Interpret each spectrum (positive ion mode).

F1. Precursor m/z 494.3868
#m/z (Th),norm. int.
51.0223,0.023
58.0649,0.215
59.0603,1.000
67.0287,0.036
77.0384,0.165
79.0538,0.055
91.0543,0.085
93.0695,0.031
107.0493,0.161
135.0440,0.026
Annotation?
Fragments with one fitting formula: 107.0493 C7H7O+, 91.0543 C7H7+, 79.0538 C6H7+, 77.0384 C6H5+, 59.0603 C2H7N2+, 58.0649 C3H8N+. Formula: undetermined. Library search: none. Retention 4.5 min.

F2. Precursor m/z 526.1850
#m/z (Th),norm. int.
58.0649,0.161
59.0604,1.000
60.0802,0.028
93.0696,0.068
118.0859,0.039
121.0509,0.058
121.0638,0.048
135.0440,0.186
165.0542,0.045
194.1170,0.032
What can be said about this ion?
Fragments with one fitting formula: 93.0696 C7H9+, 59.0604 C2H7N2+, 58.0649 C3H8N+. Formula: undetermined. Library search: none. Retention 4.6 min.

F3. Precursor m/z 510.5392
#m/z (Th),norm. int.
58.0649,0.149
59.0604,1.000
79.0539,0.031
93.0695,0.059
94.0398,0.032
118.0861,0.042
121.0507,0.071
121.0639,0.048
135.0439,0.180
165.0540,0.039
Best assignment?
Fragments with one fitting formula: 93.0695 C7H9+, 59.0604 C2H7N2+, 58.0649 C3H8N+. Formula: undetermined. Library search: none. Retention 4.6 min.

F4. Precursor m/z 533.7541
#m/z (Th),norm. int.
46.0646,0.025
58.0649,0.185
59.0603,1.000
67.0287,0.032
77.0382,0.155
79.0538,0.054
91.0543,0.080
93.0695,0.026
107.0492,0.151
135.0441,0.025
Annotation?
Fragments with one fitting formula: 107.0492 C7H7O+, 91.0543 C7H7+, 79.0538 C6H7+, 77.0382 C6H5+, 59.0603 C2H7N2+, 58.0649 C3H8N+. Formula: undetermined. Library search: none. Retention 4.6 min.

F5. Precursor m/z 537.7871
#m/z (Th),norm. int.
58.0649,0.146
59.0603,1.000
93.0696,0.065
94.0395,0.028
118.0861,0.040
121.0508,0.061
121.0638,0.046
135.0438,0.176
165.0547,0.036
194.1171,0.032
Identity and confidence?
Fragments with one fitting formula: 93.0696 C7H9+, 59.0603 C2H7N2+, 58.0649 C3H8N+. Formula: undetermined. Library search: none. Retention 4.6 min.

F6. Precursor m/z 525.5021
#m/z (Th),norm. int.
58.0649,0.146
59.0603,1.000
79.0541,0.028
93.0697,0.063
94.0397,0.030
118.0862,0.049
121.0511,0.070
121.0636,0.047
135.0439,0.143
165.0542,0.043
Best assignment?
Fragments with one fitting formula: 93.0697 C7H9+, 59.0603 C2H7N2+, 58.0649 C3H8N+. Formula: undetermined. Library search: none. Retention 4.6 min.

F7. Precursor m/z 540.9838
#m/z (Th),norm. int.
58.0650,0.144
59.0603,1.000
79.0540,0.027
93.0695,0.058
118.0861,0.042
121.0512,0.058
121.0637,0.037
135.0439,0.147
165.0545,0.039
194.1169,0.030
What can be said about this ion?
Fragments with one fitting formula: 93.0695 C7H9+, 59.0603 C2H7N2+, 58.0650 C3H8N+. Formula: undetermined. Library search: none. Retention 4.6 min.

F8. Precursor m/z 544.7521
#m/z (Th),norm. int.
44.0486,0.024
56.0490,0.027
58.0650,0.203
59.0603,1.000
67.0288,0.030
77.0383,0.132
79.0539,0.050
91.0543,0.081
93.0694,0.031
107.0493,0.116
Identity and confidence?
Fragments with one fitting formula: 107.0493 C7H7O+, 91.0543 C7H7+, 77.0383 C6H5+, 59.0603 C2H7N2+, 58.0650 C3H8N+. Formula: undetermined. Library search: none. Retention 4.6 min.

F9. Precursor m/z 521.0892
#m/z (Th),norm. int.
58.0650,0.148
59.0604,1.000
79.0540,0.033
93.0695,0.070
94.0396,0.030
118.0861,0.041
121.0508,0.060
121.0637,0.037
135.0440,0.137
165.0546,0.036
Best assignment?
Fragments with one fitting formula: 93.0695 C7H9+, 59.0604 C2H7N2+, 58.0650 C3H8N+. Formula: undetermined. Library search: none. Retention 4.6 min.

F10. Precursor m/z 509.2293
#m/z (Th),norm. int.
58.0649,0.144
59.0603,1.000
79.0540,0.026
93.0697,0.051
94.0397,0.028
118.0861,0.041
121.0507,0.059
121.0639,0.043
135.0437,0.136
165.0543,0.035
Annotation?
Fragments with one fitting formula: 93.0697 C7H9+, 59.0603 C2H7N2+, 58.0649 C3H8N+. Tentative formulas, best first: C29H29N6O3+ (81% of fragment height). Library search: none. Retention 4.7 min.

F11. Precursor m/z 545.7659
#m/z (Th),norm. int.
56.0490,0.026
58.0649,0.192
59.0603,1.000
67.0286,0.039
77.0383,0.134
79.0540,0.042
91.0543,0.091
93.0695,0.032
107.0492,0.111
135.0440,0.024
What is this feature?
Fragments with one fitting formula: 107.0492 C7H7O+, 91.0543 C7H7+, 77.0383 C6H5+, 59.0603 C2H7N2+, 58.0649 C3H8N+. Formula: undetermined. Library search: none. Retention 4.7 min.

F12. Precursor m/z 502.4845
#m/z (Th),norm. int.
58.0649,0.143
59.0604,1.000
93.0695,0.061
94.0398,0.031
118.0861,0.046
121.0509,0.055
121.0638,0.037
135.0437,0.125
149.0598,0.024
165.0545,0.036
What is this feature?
Fragments with one fitting formula: 93.0695 C7H9+, 59.0604 C2H7N2+, 58.0649 C3H8N+. Formula: undetermined. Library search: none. Retention 4.7 min.

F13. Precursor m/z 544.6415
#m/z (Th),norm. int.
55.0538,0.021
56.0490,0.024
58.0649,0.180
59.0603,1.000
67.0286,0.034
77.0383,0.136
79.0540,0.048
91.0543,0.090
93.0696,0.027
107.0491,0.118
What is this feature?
Fragments with one fitting formula: 107.0491 C7H7O+, 91.0543 C7H7+, 77.0383 C6H5+, 59.0603 C2H7N2+, 58.0649 C3H8N+. Formula: undetermined. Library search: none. Retention 4.7 min.

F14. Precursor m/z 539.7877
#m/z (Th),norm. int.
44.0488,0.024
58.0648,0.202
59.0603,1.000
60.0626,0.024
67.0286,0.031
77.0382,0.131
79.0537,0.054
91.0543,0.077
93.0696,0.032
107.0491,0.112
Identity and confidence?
Fragments with one fitting formula: 107.0491 C7H7O+, 91.0543 C7H7+, 77.0382 C6H5+, 59.0603 C2H7N2+, 58.0648 C3H8N+. Formula: undetermined. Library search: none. Retention 4.7 min.

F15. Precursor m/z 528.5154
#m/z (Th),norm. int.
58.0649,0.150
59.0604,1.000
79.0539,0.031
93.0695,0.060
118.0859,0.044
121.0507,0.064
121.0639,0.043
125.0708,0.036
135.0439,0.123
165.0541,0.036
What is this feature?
Fragments with one fitting formula: 93.0695 C7H9+, 59.0604 C2H7N2+, 58.0649 C3H8N+. Formula: undetermined. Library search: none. Retention 4.7 min.

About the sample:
Organism listed for the study: Water
Sample: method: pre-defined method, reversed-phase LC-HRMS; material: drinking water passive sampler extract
